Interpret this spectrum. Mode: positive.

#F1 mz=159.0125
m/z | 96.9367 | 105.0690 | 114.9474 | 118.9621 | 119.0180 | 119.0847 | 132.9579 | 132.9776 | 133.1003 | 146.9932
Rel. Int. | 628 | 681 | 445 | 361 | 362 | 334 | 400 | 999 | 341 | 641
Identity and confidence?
Reads as inorganic or metal-containing ion. A better scan would help confirm this. Confidence 0.78. Observed at 17.9 min.

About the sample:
Mass spectrometer: Orbitrap Fusion Lumos
Sample: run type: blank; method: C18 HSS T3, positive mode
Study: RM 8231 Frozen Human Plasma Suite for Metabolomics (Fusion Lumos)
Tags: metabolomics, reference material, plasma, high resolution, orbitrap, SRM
